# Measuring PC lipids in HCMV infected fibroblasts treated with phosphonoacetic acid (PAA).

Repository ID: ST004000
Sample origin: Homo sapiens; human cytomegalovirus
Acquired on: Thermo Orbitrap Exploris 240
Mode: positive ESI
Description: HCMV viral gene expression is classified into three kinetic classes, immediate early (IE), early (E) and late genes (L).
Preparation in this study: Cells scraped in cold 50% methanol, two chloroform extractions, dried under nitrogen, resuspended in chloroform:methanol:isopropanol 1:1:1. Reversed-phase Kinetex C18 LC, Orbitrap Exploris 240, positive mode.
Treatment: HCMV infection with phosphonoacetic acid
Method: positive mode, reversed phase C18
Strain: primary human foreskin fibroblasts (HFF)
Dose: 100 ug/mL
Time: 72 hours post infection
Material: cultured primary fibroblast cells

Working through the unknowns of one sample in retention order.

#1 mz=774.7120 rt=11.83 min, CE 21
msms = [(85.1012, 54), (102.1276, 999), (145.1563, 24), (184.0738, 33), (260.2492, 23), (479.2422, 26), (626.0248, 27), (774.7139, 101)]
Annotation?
Formula: undetermined. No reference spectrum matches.

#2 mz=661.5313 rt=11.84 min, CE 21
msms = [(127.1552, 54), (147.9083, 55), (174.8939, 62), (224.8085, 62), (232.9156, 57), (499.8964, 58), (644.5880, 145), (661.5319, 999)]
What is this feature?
Best ion formula, uncertain: C43H74KO2+. This ion alone may not settle the call.

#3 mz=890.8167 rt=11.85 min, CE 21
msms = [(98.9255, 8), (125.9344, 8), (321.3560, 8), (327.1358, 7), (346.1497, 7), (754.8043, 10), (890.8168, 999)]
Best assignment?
Best ion formula, uncertain: C56H108NO6+. A better scan would help confirm this.

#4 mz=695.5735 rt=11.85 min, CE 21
msms = [(94.9433, 6), (102.1277, 22), (104.0539, 5), (181.1026, 6), (327.2296, 127, "C20H32NaO2+"), (369.3519, 8, "C27H45+"), (695.5734, 999, "precursor")]
Best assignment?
A weak lead: CE 20:4, C47H76O2, [M+Na]+. This ion alone may not settle the call.

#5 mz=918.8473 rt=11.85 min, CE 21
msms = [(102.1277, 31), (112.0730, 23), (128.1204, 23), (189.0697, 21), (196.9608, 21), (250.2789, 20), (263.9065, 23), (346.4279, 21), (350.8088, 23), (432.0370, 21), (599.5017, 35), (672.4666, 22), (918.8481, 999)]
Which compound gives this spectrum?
Best ion formula, uncertain: C58H112NO6+. A better scan would help confirm this.

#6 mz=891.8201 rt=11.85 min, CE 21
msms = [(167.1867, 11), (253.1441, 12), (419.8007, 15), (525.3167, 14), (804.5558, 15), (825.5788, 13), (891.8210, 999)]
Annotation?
Best ion formula, uncertain: C56H108NO6+. The selected precursor is its M+1 isotope peak.

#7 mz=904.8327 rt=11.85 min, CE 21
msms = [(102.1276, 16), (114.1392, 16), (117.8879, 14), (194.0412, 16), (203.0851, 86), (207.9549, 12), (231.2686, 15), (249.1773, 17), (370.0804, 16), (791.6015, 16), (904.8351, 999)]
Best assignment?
Best ion formula, uncertain: C57H110NO6+.

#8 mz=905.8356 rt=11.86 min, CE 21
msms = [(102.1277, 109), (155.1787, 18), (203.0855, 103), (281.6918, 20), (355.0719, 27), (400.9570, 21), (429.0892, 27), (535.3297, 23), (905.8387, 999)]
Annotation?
Best ion formula, uncertain: C57H110NO6+. The selected precursor is its M+1 isotope peak.

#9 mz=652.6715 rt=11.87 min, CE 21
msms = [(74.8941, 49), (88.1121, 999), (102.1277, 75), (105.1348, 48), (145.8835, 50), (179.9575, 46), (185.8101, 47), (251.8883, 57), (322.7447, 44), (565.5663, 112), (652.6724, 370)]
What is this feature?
Ranked ion formulas (unconfirmed): C41H86N3O2+, score 0.20. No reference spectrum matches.

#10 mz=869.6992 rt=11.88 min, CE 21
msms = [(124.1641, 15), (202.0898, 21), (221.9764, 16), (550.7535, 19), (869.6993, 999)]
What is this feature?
Ion formula C53H98KO6+; adduct and structure open. This ion alone may not settle the call.

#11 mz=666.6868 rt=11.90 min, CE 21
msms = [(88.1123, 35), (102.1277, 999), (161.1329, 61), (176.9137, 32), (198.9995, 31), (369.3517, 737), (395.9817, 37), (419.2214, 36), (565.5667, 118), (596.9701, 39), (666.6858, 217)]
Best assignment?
Formula: undetermined. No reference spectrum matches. The spectrum may be mixed.

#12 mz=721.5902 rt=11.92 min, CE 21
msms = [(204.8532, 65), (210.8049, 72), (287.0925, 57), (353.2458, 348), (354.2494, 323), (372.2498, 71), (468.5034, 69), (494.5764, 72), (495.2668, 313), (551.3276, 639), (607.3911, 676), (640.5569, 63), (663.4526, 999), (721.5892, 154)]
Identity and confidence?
Ion formula C49H78NaO2+; adduct and structure open. This ion alone may not settle the call. Much of the strong signal is not assigned to this ion.

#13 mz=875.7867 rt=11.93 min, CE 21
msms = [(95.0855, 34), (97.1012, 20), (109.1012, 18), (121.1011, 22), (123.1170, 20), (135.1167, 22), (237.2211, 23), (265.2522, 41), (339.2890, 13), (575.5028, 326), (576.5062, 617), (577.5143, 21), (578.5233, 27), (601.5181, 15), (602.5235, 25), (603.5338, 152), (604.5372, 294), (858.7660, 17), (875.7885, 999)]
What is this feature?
Ion formula C55H104NO6+; adduct and structure open. The selected precursor is its M+1 isotope peak.

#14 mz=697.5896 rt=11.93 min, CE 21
msms = [(221.0840, 5), (295.1028, 7), (329.2451, 82, "C20H34NaO2+"), (368.4492, 6), (697.5889, 999, "precursor")]
Annotation?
Best ion formula, uncertain: C47H78NaO2+. Class: Steroids and steroid derivatives.

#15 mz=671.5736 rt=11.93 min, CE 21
msms = [(303.2296, 102, "C18H32NaO2+"), (369.3507, 9, "C27H45+"), (671.5732, 999, "precursor")]
What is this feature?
A weak lead: CE 18:2, C45H76O2, [M+Na]+.
